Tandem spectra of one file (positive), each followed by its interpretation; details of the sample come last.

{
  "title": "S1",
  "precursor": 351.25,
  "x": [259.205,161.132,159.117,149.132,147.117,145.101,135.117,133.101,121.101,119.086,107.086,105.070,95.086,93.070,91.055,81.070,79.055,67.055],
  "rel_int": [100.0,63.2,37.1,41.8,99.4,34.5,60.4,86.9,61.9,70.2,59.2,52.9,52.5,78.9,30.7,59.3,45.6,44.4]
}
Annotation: Low-mass fragments fit 149.132 C11H17+, 119.086 C9H11+, 107.086 C8H11+, 105.070 C8H9+, 95.086 C7H11+, 93.070 C7H9+, 91.055 C7H7+, 81.070 C6H9+, 79.055 C6H7+, 67.055 C5H7+. Often a marker: 91.055 (benzyl or tropylium); isomers are possible. RT = 5.0 min

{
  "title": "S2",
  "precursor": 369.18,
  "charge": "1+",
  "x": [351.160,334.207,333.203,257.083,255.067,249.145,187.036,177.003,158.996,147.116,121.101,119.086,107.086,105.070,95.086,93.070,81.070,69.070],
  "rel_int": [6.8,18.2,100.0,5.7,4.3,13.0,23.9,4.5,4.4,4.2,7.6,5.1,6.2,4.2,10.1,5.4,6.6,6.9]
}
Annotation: Low-mass fragments fit 119.086 C9H11+, 107.086 C8H11+, 95.086 C7H11+, 93.070 C7H9+, 81.070 C6H9+, 69.070 C5H9+. RT = 4.9 min

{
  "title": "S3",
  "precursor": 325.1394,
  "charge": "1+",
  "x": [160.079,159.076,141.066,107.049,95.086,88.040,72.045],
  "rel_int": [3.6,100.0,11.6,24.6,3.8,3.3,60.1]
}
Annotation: Low-mass fragments fit 159.076 C6H11N2O3+, 141.066 C6H9N2O2+, 107.049 C7H7O+, 72.045 C3H6NO+. RT = 4.9 min

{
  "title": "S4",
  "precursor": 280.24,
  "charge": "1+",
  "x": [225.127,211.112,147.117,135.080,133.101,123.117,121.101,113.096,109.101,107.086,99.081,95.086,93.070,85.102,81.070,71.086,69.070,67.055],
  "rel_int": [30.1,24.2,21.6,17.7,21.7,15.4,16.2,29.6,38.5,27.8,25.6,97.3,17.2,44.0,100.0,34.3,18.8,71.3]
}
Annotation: Low-mass fragments fit 135.080 C9H11O+, 113.096 C7H13O+, 109.101 C8H13+, 107.086 C8H11+, 99.081 C6H11O+, 95.086 C7H11+, 93.070 C7H9+, 85.102 C6H13+, 81.070 C6H9+, 71.086 C5H11+, 69.070 C5H9+, 67.055 C5H7+. RT = 4.9 min

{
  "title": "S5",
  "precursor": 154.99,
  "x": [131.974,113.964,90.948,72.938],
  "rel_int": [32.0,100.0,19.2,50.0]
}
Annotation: Reads as inorganic or metal-containing ion. (p = 0.80). RT = 5.1 min

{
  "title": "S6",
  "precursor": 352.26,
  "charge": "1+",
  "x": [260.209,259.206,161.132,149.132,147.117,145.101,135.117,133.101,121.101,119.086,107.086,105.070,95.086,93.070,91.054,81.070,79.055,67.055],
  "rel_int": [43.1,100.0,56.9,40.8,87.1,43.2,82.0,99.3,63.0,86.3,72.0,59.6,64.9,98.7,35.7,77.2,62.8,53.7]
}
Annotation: Low-mass fragments fit 161.132 C12H17+, 149.132 C11H17+, 119.086 C9H11+, 107.086 C8H11+, 105.070 C8H9+, 95.086 C7H11+, 93.070 C7H9+, 91.054 C7H7+, 81.070 C6H9+, 79.055 C6H7+, 67.055 C5H7+. Often a marker: 91.054 (benzyl or tropylium); isomers are possible. RT = 5.0 min

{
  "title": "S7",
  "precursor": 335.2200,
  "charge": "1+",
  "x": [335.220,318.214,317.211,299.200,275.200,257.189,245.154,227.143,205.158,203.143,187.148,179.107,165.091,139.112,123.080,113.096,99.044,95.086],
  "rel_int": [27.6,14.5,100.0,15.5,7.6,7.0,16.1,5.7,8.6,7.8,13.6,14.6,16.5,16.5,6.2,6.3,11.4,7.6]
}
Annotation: Low-mass fragments fit 139.112 C9H15O+, 123.080 C8H11O+, 113.096 C7H13O+, 99.044 C5H7O2+, 95.086 C7H11+. RT = 5.0 min

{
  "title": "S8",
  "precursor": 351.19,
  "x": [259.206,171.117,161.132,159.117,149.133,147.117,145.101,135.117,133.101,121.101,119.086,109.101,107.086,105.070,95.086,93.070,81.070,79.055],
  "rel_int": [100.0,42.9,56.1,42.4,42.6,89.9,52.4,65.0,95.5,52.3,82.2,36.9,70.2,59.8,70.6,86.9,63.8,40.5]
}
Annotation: Low-mass fragments fit 171.117 C13H15+, 159.117 C12H15+, 149.133 C11H17+, 119.086 C9H11+, 109.101 C8H13+, 107.086 C8H11+, 105.070 C8H9+, 95.086 C7H11+, 93.070 C7H9+, 81.070 C6H9+, 79.055 C6H7+. RT = 5.0 min

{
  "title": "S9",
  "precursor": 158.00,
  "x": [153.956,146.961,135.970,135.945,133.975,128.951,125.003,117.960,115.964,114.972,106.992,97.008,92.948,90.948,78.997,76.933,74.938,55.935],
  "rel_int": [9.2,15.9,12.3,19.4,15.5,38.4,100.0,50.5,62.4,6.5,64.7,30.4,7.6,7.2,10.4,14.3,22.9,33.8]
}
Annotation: Reads as inorganic or metal-containing ion. A better scan would help confirm this. (p = 0.78). RT = 5.1 min

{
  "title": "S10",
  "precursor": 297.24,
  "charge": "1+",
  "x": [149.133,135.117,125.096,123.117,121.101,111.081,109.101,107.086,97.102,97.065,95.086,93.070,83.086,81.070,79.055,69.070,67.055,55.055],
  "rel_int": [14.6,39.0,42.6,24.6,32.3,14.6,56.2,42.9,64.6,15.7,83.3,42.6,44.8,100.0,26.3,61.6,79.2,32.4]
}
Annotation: Low-mass fragments fit 97.102 C7H13+, 97.065 C6H9O+, 95.086 C7H11+, 93.070 C7H9+, 83.086 C6H11+, 81.070 C6H9+, 79.055 C6H7+, 69.070 C5H9+, 67.055 C5H7+. RT = 5.0 min

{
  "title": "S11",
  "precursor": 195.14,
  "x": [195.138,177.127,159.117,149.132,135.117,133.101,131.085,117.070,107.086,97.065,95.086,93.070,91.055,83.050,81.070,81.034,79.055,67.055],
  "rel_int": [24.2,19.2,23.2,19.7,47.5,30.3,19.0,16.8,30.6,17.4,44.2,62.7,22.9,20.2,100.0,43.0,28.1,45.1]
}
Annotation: Low-mass fragments fit 107.086 C8H11+, 97.065 C6H9O+, 95.086 C7H11+, 93.070 C7H9+, 91.055 C7H7+, 83.050 C5H7O+, 81.070 C6H9+, 81.034 C5H5O+, 79.055 C6H7+, 67.055 C5H7+. Often a marker: 91.055 (benzyl or tropylium); isomers are possible. RT = 5.0 min

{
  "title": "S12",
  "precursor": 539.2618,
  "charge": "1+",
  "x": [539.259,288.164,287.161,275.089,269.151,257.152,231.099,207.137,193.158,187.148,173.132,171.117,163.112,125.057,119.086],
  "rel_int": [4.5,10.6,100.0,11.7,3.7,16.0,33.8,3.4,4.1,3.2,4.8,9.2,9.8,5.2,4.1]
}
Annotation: Low-mass fragments fit 171.117 C13H15+, 163.112 C11H15O+. RT = 4.9 min

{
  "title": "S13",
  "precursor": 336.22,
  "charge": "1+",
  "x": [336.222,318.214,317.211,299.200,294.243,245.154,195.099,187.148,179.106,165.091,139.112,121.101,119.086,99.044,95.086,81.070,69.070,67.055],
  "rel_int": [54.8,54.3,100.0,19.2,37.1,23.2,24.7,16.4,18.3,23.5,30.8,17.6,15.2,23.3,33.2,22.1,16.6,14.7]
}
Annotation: Low-mass fragments fit 119.086 C9H11+, 99.044 C5H7O2+, 95.086 C7H11+, 81.070 C6H9+, 69.070 C5H9+, 67.055 C5H7+. RT = 4.9 min

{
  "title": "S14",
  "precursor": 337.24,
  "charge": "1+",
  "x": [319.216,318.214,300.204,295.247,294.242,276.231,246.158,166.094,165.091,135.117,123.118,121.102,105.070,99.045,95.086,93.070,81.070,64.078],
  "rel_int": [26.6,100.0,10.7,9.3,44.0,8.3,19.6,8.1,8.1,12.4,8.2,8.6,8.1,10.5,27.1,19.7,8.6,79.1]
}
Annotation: Low-mass fragments fit 105.070 C8H9+, 99.045 C5H7O2+, 95.086 C7H11+, 93.070 C7H9+, 81.070 C6H9+. RT = 5.0 min

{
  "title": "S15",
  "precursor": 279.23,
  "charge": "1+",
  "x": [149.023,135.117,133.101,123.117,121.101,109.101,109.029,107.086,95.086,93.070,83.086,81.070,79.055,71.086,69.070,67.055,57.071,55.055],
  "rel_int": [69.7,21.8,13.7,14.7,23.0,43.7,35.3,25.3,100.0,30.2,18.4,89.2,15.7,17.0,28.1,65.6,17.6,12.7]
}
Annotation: Low-mass fragments fit 107.086 C8H11+, 83.086 C6H11+, 79.055 C6H7+, 71.086 C5H11+, 69.070 C5H9+, 67.055 C5H7+, 55.055 C4H7+. RT = 5.0 min

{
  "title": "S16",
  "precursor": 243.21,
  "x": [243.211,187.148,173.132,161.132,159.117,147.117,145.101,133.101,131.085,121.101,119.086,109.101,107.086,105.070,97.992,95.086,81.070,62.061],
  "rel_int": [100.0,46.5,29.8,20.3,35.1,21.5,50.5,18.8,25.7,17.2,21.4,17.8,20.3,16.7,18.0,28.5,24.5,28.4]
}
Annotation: Low-mass fragments fit 173.132 C13H17+, 159.117 C12H15+, 131.085 C10H11+, 119.086 C9H11+, 109.101 C8H13+, 107.086 C8H11+, 105.070 C8H9+, 95.086 C7H11+, 81.070 C6H9+. RT = 5.1 min

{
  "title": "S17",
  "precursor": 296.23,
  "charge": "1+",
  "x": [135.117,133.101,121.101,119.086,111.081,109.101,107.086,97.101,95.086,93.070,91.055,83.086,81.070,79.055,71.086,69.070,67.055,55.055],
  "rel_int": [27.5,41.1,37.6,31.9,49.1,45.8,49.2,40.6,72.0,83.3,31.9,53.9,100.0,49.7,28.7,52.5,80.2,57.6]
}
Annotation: Tentatively the lipid FA 18:3;O (C18H30O3, [M+H]+). What was isolated is the M+1 isotope of that ion. (p = 0.51). RT = 5.0 min

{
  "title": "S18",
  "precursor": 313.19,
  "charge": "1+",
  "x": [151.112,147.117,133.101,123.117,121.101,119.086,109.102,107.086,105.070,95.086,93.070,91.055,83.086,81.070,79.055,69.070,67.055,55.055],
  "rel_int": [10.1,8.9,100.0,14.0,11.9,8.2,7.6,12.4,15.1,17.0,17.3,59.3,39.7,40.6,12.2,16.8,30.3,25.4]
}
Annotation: Low-mass fragments fit 151.112 C10H15O+, 119.086 C9H11+, 109.102 C8H13+, 107.086 C8H11+, 105.070 C8H9+, 95.086 C7H11+, 93.070 C7H9+, 91.055 C7H7+, 83.086 C6H11+, 81.070 C6H9+, 79.055 C6H7+, 69.070 C5H9+, 67.055 C5H7+. Often a marker: 91.055 (benzyl or tropylium); isomers are possible. RT = 5.1 min

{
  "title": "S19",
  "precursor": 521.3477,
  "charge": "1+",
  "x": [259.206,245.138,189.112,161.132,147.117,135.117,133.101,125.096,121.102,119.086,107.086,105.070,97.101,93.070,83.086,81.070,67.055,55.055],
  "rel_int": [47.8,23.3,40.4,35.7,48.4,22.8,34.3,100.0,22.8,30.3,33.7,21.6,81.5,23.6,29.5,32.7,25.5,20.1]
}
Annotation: Low-mass fragments fit 125.096 C8H13O+, 119.086 C9H11+, 107.086 C8H11+, 105.070 C8H9+, 97.101 C7H13+, 93.070 C7H9+, 83.086 C6H11+, 81.070 C6H9+, 67.055 C5H7+. RT = 5.0 min

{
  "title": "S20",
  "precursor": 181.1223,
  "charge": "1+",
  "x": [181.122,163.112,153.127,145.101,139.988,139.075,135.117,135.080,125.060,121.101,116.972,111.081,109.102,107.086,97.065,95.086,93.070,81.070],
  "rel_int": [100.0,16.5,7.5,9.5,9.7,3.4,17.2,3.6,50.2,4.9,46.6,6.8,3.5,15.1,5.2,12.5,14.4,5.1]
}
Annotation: Low-mass fragments fit 163.112 C11H15O+, 153.127 C10H17O+, 125.060 C7H9O2+, 111.081 C7H11O+, 109.102 C8H13+, 107.086 C8H11+, 97.065 C6H9O+, 95.086 C7H11+, 93.070 C7H9+, 81.070 C6H9+. RT = 5.1 min

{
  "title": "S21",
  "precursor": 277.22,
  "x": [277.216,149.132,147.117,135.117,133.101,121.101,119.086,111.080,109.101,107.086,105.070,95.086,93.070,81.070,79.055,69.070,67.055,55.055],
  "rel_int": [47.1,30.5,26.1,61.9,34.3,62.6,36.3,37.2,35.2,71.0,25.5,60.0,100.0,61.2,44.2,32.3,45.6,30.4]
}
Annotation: Low-mass fragments fit 69.070 C5H9+, 67.055 C5H7+. RT = 5.0 min

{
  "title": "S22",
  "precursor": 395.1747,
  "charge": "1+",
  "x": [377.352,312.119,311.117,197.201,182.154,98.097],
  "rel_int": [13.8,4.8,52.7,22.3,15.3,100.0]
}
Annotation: Low-mass fragments fit 98.097 C6H12N+. RT = 5.0 min

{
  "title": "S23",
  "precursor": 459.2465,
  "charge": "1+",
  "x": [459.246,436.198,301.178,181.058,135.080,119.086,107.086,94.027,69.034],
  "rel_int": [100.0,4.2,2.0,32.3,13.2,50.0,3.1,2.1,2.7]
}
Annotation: Low-mass fragments fit 135.080 C9H11O+, 119.086 C9H11+, 107.086 C8H11+, 69.034 C4H5O+. RT = 4.9 min

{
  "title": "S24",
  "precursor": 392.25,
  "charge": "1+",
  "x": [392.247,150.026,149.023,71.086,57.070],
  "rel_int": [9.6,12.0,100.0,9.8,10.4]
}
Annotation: Tentative composition C23H35O5+. What was isolated is the M+1 isotope of that ion. (p = 0.86). RT = 5.0 min

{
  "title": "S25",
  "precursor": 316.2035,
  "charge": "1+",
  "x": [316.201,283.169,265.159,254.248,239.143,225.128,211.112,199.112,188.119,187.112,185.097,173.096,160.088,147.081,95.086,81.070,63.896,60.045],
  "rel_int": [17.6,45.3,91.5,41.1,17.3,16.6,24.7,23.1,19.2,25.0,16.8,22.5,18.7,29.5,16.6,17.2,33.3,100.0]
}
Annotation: Likely calcium adduct ion: CaC14H32N2O3+. (p = 0.51). RT = 4.9 min

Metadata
Organism: Euphorbiaceae
Mass spectrometer: Q-Exactive Plus
Preparation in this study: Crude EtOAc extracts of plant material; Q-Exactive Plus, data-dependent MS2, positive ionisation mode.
Method: Q-Exactive Plus, ddMS2, positive mode
Setting: New Caledonia
Material: plant crude extract
Extract: ethyl acetate
Study: New Caledonian Euphorbiaceae part1
Keywords: euphorbiaceae, new-caledonia
